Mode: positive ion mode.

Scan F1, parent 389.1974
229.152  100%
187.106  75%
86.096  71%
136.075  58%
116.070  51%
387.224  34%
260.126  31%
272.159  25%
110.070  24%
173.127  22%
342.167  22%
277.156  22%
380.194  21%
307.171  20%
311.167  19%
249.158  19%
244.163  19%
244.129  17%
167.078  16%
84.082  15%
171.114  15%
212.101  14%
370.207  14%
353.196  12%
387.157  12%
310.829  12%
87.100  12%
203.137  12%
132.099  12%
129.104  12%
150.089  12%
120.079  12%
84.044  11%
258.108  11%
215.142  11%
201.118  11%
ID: Ion formula probably C16H29N4O7+. A better scan would help confirm this. Elutes at 2.2 min.
Peak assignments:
  m/z 342.167 C15H24N3O6+ loss of CH5NO
  m/z 307.171 C14H27O7+ loss of C2H2N4
  m/z 277.156 C15H21N2O3+
  m/z 272.159 C12H22N3O4+
  m/z 258.108 C10H16N3O5+
  m/z 249.158 C14H21N2O2+
  m/z 244.163 C11H22N3O3+
  m/z 244.129 C10H18N3O4+
  m/z 229.152 C11H21N2O3+
  m/z 212.101 C9H14N3O3+
  m/z 203.137 C9H19N2O3+
  m/z 187.106 C8H15N2O3+
  m/z 173.127 C8H17N2O2+
  m/z 136.075 C8H10NO+
  m/z 120.079 C8H10N+
  m/z 116.070 C5H10NO2+
  m/z 110.070 C5H8N3+
  m/z 86.096 C5H12N+
  m/z 84.082 C5H10N+
  m/z 84.044 C4H6NO+

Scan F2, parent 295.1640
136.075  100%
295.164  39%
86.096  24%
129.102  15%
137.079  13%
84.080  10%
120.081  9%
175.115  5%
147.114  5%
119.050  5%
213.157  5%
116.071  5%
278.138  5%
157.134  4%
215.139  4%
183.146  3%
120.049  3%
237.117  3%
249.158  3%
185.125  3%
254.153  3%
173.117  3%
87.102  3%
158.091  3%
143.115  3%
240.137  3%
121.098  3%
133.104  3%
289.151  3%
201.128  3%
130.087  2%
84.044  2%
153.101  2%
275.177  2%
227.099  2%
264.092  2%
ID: [M+H]+ of C15H22N2O4; a weak lead is H-Tyr-Ile-OH, CCC(C)C(NC(=O)C(N)Cc1ccc(O)cc1)C(=O)O or something close to it. Likely class: Carboxylic acids and derivatives. Elutes at 2.2 min.
Peak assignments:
  m/z 295.164 C15H23N2O4+ (precursor)
  m/z 278.138 C15H20NO4+ loss of NH3
  m/z 213.157 C11H21N2O2+ loss of C4H2O2
  m/z 147.114 C6H15N2O2+
  m/z 136.075 C8H10NO+
  m/z 129.102 C6H13N2O+
  m/z 120.081 C8H10N+
  m/z 119.050 C8H7O+
  m/z 116.071 C5H10NO2+
  m/z 86.096 C5H12N+
  m/z 84.080 C5H10N+
Possible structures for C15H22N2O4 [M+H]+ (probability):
  H-Tyr-Ile-OH, CCC(C)C(NC(=O)C(N)Cc1ccc(O)cc1)C(=O)O (20%)
  H-Tyr-Leu-OH, CC(C)CC(NC(=O)C(N)Cc1ccc(O)cc1)C(=O)O (9%)
  not listed (71%)

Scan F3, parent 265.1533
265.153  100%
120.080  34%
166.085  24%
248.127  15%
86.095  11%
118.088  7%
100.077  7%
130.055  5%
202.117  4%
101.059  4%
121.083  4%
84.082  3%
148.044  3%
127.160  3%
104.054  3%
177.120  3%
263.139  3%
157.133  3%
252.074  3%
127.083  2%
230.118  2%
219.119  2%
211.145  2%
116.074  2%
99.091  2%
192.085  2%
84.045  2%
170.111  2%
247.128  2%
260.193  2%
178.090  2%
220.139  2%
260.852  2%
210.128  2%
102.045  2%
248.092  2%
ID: Ion formula probably C14H21N2O3+. Elutes at 2.2 min.
Peak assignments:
  m/z 265.153 C14H21N2O3+ (precursor)
  m/z 248.127 C14H18NO3+ loss of NH3
  m/z 230.118 C14H16NO2+ loss of H2O + NH3
  m/z 211.145 C11H19N2O2+ loss of C3H2O
  m/z 166.085 C9H12NO2+ loss of C5H9NO
  m/z 157.133 C8H17N2O+
  m/z 120.080 C8H10N+
  m/z 101.059 C5H9O2+
  m/z 99.091 C5H11N2+
  m/z 86.095 C5H12N+
  m/z 84.082 C5H10N+
  m/z 84.045 C4H6NO+
Possible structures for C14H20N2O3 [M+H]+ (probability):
  2-(4-aminopentanoylamino)-3-phenylpropanoic acid, CC(N)CCC(=O)NC(Cc1ccccc1)C(=O)O (31%)
  2-(5-aminopentanoylamino)-3-phenylpropanoic acid, NCCCCC(=O)NC(Cc1ccccc1)C(=O)O (16%)
  not listed (53%)

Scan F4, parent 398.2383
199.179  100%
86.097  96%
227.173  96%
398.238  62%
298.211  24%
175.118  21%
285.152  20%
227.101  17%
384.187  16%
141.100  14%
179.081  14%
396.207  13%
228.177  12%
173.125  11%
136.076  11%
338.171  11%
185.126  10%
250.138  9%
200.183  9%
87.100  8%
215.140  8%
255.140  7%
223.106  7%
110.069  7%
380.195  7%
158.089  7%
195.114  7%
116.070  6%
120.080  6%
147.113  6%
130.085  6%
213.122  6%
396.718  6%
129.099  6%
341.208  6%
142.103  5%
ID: Fragments with one fitting formula: 116.070 C5H10NO2+, 86.097 C5H12N+. Possible markers: 86.097 (leucine or isoleucine immonium). No formula scored well. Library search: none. Elutes at 2.2 min.

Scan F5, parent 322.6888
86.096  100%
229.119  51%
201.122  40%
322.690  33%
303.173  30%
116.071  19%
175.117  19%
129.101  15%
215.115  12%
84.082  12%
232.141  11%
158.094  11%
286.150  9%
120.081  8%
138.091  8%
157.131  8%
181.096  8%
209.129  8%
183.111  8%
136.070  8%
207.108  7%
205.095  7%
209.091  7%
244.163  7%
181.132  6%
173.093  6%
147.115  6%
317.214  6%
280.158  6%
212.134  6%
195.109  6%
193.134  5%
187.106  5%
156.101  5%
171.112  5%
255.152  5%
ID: Fragments with one fitting formula: 120.081 C8H10N+, 116.071 C5H10NO2+, 86.096 C5H12N+, 84.082 C5H10N+. Possible markers: 86.096 (leucine or isoleucine immonium). No formula scored well. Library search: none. Elutes at 2.2 min.

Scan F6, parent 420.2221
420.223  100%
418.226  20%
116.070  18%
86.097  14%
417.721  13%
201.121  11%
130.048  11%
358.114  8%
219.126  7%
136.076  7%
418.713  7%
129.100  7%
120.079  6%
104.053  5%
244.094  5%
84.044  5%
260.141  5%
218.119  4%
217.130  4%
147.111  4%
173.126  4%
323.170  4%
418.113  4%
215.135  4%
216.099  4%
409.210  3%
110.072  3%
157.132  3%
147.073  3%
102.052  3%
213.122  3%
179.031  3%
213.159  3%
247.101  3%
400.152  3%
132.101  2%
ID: Likely formula C20H29N5O5 ([M+H]+, ion C20H30N5O5+). A better scan would help confirm this. Elutes at 2.2 min.
Peak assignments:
  m/z 420.223 C20H30N5O5+ (precursor)
  m/z 323.170 C15H23N4O4+ loss of C5H7NO
  m/z 247.101 C8H15N4O5+
  m/z 213.159 C11H21N2O2+
  m/z 213.122 C10H17N2O3+
  m/z 157.132 C8H17N2O+
  m/z 147.111 C6H15N2O2+
  m/z 136.076 C8H10NO+
  m/z 132.101 C6H14NO2+
  m/z 120.079 C8H10N+
  m/z 116.070 C5H10NO2+
  m/z 86.097 C5H12N+
  m/z 84.044 C4H6NO+
Possible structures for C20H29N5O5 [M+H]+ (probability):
  NC(N)=NCCCCC(=O)NC(Cc1ccc(O)cc1)C(=O)N1CCCC1C(=O)O (in silico) (16%)
  not listed (84%)

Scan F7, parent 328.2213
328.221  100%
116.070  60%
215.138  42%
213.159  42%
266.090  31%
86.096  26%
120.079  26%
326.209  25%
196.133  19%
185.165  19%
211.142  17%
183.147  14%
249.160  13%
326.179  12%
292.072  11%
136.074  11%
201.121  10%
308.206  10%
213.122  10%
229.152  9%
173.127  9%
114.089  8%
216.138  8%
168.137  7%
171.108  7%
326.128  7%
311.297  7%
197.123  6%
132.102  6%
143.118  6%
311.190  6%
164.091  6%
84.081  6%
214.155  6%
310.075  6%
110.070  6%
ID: Ion formula probably C16H30N3O4+. Elutes at 2.2 min.
Peak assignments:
  m/z 328.221 C16H30N3O4+ (precursor)
  m/z 249.160 C14H21N2O2+ loss of C2H9NO2
  m/z 229.152 C11H21N2O3+ loss of C5H9NO
  m/z 215.138 C10H19N2O3+
  m/z 214.155 C10H20N3O2+
  m/z 213.159 C11H21N2O2+
  m/z 213.122 C10H17N2O3+
  m/z 211.142 C11H19N2O2+
  m/z 201.121 C9H17N2O3+
  m/z 196.133 C11H18NO2+
  m/z 185.165 C10H21N2O+
  m/z 183.147 C10H19N2O+
  m/z 173.127 C8H17N2O2+
  m/z 168.137 C10H18NO+
  m/z 164.091 C6H14NO4+
  m/z 143.118 C7H15N2O+
  m/z 136.074 C8H10NO+
  m/z 132.102 C6H14NO2+
  m/z 120.079 C8H10N+
  m/z 116.070 C5H10NO2+
  m/z 114.089 C6H12NO+
  m/z 110.070 C5H8N3+
  m/z 86.096 C5H12N+
  m/z 84.081 C5H10N+
Possible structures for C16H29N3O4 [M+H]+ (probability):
  Ile-Val-Pro, CCC(C)C(N)C(=O)NC(C(=O)N1CCCC1C(=O)O)C(C)C (15%)
  Leu-Val-Pro, CC(C)CC(N)C(=O)NC(C(=O)N1CCCC1C(=O)O)C(C)C (11%)
  Val-Ile-Pro, CCC(C)C(NC(=O)C(N)C(C)C)C(=O)N1CCCC1C(=O)O (8%)
  Val-Leu-Pro, CC(C)CC(NC(=O)C(N)C(C)C)C(=O)N1CCCC1C(=O)O (6%)
  not listed (60%)

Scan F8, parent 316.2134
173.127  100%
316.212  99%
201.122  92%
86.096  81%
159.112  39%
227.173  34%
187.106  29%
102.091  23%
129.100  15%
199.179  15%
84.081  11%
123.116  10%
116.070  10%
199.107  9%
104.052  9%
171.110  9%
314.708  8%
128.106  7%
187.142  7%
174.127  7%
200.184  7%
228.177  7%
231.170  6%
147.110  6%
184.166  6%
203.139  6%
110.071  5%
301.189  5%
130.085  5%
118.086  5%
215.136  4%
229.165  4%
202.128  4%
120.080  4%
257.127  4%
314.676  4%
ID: Ion formula probably C16H30NO5+. A better scan would help confirm this. Elutes at 2.2 min.

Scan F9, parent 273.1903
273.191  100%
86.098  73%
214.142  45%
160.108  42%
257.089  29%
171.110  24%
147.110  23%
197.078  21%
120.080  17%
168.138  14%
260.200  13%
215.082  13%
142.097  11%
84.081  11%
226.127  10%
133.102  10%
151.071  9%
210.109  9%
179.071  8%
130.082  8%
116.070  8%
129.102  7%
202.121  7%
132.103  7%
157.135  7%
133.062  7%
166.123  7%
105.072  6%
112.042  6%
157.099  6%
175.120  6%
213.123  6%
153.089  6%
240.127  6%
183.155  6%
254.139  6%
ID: Likely formula C12H24N4O3 ([M+H]+, ion C12H25N4O3+). Likely class: Carboxylic acids and derivatives. A better scan would help confirm this. Elutes at 2.3 min.
Peak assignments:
  m/z 273.191 C12H25N4O3+ (precursor)
  m/z 214.142 C11H20NO3+ loss of CH5N3
  m/z 213.123 C10H17N2O3+ loss of C2H8N2
  m/z 168.138 C10H18NO+
  m/z 166.123 C10H16NO+
  m/z 160.108 C6H14N3O2+
  m/z 142.097 C6H12N3O+
  m/z 133.102 C10H13+
  m/z 129.102 C6H13N2O+
  m/z 120.080 C8H10N+
  m/z 116.070 C5H10NO2+
  m/z 86.098 C5H12N+
  m/z 84.081 C5H10N+
Possible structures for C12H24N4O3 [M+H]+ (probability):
  CCC(C)C(NC(=O)CCCCNC(=N)N)C(=O)O (in silico) (11%)
  CC(C)CC(NC(=O)CCCCNC(=N)N)C(=O)O (in silico) (7%)
  not listed (82%)

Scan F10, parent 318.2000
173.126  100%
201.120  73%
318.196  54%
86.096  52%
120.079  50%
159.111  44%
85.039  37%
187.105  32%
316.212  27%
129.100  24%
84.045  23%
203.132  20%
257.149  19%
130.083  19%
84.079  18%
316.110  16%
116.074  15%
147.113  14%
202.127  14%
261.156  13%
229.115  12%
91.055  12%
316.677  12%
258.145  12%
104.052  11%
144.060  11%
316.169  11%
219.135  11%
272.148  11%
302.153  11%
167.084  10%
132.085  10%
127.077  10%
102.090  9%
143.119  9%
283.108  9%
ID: Fragments with one fitting formula: 143.119 C7H15N2O+, 86.096 C5H12N+, 85.039 C3H5N2O+, 84.079 C5H10N+, 84.045 C4H6NO+. Possible markers: 86.096 (leucine or isoleucine immonium), 84.079 (lysine or pipecolate immonium), 84.045 (glutamate or glutamine fragment). Candidate ion formulas, none certain: C14H28N3O5+, score 0.21. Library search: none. Elutes at 2.3 min.

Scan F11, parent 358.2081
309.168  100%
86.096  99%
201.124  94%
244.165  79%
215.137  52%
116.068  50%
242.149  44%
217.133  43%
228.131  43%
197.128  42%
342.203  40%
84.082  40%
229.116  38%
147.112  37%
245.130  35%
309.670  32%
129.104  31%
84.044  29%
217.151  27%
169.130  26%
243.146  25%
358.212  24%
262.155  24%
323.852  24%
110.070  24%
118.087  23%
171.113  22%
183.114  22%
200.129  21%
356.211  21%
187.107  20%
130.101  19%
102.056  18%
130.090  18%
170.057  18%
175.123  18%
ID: Fragments with one fitting formula: 118.087 C5H12NO2+, 102.056 C4H8NO2+, 86.096 C5H12N+, 84.082 C5H10N+. Possible markers: 86.096 (leucine or isoleucine immonium), 84.082 (lysine or pipecolate immonium). No formula scored well. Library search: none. Elutes at 2.3 min.

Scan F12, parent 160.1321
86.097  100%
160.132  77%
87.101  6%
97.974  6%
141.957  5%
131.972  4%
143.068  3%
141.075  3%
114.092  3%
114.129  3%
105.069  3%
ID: Composition C8H18NO2+; not identified further. A better scan would help confirm this. Elutes at 2.3 min.
Peak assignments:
  m/z 160.132 C8H18NO2+ (precursor)
  m/z 86.097 C5H12N+ loss of C3H6O2

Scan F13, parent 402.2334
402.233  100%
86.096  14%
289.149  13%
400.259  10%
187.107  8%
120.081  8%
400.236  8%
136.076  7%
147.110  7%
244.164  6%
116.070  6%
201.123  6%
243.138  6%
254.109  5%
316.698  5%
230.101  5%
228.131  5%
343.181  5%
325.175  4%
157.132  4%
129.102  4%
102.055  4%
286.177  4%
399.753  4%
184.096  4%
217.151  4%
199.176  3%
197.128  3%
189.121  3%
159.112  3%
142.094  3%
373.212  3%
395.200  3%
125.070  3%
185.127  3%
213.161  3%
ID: Fragments with one fitting formula: 116.070 C5H10NO2+, 102.055 C4H8NO2+, 86.096 C5H12N+. Possible markers: 86.096 (leucine or isoleucine immonium). No formula scored well. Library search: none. Elutes at 2.3 min.

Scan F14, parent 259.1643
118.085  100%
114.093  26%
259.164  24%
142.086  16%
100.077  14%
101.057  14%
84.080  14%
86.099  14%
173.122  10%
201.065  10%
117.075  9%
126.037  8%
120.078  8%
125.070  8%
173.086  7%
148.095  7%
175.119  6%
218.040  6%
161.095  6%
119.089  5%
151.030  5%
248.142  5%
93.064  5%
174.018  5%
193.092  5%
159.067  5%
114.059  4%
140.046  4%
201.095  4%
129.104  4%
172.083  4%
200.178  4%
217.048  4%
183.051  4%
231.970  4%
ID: Likely formula C12H22N2O4 ([M+H]+, ion C12H23N2O4+). Likely class: Carboxylic acids and derivatives. Elutes at 2.3 min.
Peak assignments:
  m/z 259.164 C12H23N2O4+ (precursor)
  m/z 161.095 C11H13O+ loss of CH10N2O3
  m/z 148.095 C6H14NO3+
  m/z 142.086 C7H12NO2+
  m/z 125.070 C6H9N2O+
  m/z 118.085 C5H12NO2+
  m/z 93.064 C2H9N2O2+
  m/z 84.080 C5H10N+
Possible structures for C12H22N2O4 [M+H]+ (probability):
  2-[[(2S)-2-acetamido-3-methylbutanoyl]amino]pentanoic acid, CCCC(NC(=O)C(NC(C)=O)C(C)C)C(=O)O (5%)
  CCCCC(=O)NCC(=O)NC(C(=O)O)C(C)C (in silico) (5%)
  not listed (90%)

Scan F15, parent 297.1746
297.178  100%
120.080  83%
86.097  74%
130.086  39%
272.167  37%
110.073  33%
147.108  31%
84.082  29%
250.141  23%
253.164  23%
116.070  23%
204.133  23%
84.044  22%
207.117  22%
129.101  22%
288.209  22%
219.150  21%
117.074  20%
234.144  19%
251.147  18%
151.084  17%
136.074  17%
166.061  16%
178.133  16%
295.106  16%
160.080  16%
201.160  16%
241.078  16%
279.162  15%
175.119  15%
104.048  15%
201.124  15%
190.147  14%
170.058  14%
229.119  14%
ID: Mass differences fit H2O to 279.162. Fragments with one fitting formula: 116.070 C5H10NO2+, 86.097 C5H12N+, 84.082 C5H10N+, 84.044 C4H6NO+. Possible markers: 86.097 (leucine or isoleucine immonium), 84.082 (lysine or pipecolate immonium), 84.044 (glutamate or glutamine fragment). No formula scored well. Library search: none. Elutes at 2.3 min.

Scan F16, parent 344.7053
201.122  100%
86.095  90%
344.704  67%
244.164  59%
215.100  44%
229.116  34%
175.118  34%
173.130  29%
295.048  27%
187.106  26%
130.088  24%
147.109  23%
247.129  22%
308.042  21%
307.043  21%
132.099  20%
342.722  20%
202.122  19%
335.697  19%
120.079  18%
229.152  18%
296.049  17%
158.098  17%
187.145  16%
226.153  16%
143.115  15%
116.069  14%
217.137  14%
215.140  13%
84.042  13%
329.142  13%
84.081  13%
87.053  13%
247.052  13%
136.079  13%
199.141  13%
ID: Fragments with one fitting formula: 116.069 C5H10NO2+, 86.095 C5H12N+, 84.081 C5H10N+. Possible markers: 86.095 (leucine or isoleucine immonium). No formula scored well. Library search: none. Elutes at 2.3 min.

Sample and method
Species: Mus musculus
Instrument: maXis
Study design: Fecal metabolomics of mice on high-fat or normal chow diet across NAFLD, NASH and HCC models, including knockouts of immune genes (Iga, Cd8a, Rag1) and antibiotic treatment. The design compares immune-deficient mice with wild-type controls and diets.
Run details: time: 11 months; antibiotics: none; strain: C57Bl/6; treatment: high-fat diet; material: feces; genotype: wild type; health: NASH, obesity, HCC; method: reverse phase C18, ESI positive, maXis Impact HD; extract: ethanol-water (9:1)
Title: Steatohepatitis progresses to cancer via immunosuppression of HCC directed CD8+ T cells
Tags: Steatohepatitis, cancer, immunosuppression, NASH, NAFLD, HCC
